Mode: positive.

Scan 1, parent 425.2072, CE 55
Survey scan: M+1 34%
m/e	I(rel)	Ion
60.9275	149
60.9443	160
70.0659	547	C4H8N+
72.0816	316
84.0815	1231	C5H10N+
86.0971	290
140.1072	1030	C8H14NO+
145.0498	199
178.0780	4128	C14H10+•
179.0858	9999	C14H11+
180.0889	1040
183.1131	195
202.1084	148
263.7065	165
-> [M+H]+ of C24H28N2O5; a weak lead is CC(=O)N(C)CCCCC(NC(=O)OCC1c2ccccc2-c2ccccc21)C(=O)O or something close to it. Estimated probability 0.51. Retention 6.3 min.

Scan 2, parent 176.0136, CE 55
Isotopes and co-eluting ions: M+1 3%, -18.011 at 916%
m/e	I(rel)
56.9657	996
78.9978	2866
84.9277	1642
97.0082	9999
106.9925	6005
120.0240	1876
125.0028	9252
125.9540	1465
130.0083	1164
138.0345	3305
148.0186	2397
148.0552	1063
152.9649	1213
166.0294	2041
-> Neutral losses: CO to 148.0186, CH2O2 to 130.0083. Formula: undetermined. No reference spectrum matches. Retention 6.3 min.

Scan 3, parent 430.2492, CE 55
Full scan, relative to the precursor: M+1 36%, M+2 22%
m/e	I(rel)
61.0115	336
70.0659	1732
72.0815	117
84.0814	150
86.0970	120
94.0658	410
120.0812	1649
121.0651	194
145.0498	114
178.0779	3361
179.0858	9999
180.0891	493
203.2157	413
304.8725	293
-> By mass alone: 120.0812 C8H10N+, 70.0659 C4H8N+. Often a marker: 120.0812 (phenylalanine immonium), 70.0659 (proline immonium); isomers are possible. Formula: undetermined. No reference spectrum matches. Retention 6.3 min.

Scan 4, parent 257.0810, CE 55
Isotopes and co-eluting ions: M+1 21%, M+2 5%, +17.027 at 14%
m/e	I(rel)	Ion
91.0550	750	C7H7+ benzyl/tropylium
93.0124	1313
95.0497	9813	C6H7O+ from *c1ccc(O)cc1
97.0081	582
107.0496	7480	C7H7O+
121.0650	922	C8H9O+
123.0444	9999	C7H7O2+
135.0443	2658	C8H7O2+
137.0234	2116	C7H5O3+
163.0391	3347	C9H7O3+ from *C1COc2cc(O)ccc2C1=O
198.0013	779
205.1523	669
234.9186	902
234.9519	1889
-> Likely Dihydrodaidzein, O=C1c2ccc(O)cc2OCC1c1ccc(O)cc1 (C15H12O4, [M+H]+). Likely class: Isoflavonoids. Estimated probability 0.83. Retention 6.3 min.
Ranked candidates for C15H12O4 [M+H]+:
  Dihydrodaidzein, O=C1c2ccc(O)cc2OCC1c1ccc(O)cc1, p=0.83
  4,6-dihydroxy-2-(4-hydroxyphenyl)-2,3-dihydroinden-1-one, O=C1c2cc(O)cc(O)c2CC1c1ccc(O)cc1, p=0.03
  not listed, p=0.14

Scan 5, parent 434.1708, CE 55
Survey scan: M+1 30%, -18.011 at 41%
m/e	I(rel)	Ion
69.0707	103
70.0660	306
83.0612	451	C4H7N2+
84.0815	446	C5H10N+
86.0971	141
138.1029	316
178.0779	5317	C14H10+•
179.0858	9999	C14H11+
180.0892	812
184.1084	762	C8H14N3O2+
202.1075	111
211.9141	119
212.1037	267
280.7695	105
-> Best ion formula, uncertain: C24H24N3O5+. Estimated probability 0.57. Retention 6.3 min.

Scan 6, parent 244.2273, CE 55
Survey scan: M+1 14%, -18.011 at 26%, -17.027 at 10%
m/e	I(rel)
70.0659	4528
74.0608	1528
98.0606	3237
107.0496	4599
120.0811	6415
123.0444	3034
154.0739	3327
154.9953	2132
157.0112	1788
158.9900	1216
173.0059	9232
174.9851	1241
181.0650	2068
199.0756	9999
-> By mass alone: 74.0608 C3H8NO+, 70.0659 C4H8N+. Often a marker: 70.0659 (proline immonium); isomers are possible. Formula: undetermined. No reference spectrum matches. Retention 6.3 min.

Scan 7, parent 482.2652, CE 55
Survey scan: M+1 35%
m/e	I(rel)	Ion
56.0504	133
70.0659	170
84.0815	2895	C5H10N+
86.0972	503	C5H12N+
100.0761	161
127.0869	271
128.0709	154
129.1023	123
130.0868	134
132.1024	127
178.0780	3879	C14H10+•
179.0858	9999	C14H11+
180.0891	695
206.2506	186
-> Best ion formula, uncertain: C27H36N3O5+. Estimated probability 0.85. Retention 6.3 min.

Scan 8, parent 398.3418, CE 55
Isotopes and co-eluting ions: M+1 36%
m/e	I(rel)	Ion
67.0550	91
70.0658	177	C4H8N+
81.0706	191	C6H9+
84.0814	89
98.0970	2827	C6H12N+
126.1278	187	C8H16N+
157.1012	115	C12H13+
178.0779	207
179.0861	390	C14H11+
180.0890	96
206.0035	100
304.8636	97
382.3111	115	C26H40NO+ loss of CH4
398.3419	9999	precursor
-> [M+H]+ of C27H43NO; a weak lead is Solanidine, CC1CCC2C(C)C3C(CC4C5CC=C6CC(O)CCC6(C)C5CCC43C)N2C1 or something close to it. Likely class: Steroids and steroid derivatives. Estimated probability 0.64. Retention 6.3 min.
Ranked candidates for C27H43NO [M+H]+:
  Solanidine, CC1CCC2C(C)C3C(CC4C5CC=C6CC(O)CCC6(C)C5CCC43C)N2C1, p=0.46
  CC1CCC2C(C)C3(C)C4CCC5C(CC=C6CC(O)CCC65C)C4CC3N2C1, p=0.07
  CC1CCC2C(C)C3CCC4C5CC=C6CC(O)CCC6(C)C5CCC34CN2C1, p=0.06
  Veralinine, CC1CCC(C(C)C2(C)CCC3C2=CCC2C3CC=C3CC(O)CCC32C)NC1, p=0.05
  CC1CCC2C(C)C3CCC4C(CC5C4CC=C4CC(O)CCC45C)C3CN2C1, p=0.04
  not listed, p=0.32

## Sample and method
Organism: Bacteroides fragilis
MS platform: Thermo Q-Exactive HF
Run details: material: microbial cells; treatment: 13C-labelled inulin tracer; strain: ATCC 25285; method: Fmoc-derivatization-LC-HRMS; time: 24 h; sample source: Bacteroides fragilis cells
Title: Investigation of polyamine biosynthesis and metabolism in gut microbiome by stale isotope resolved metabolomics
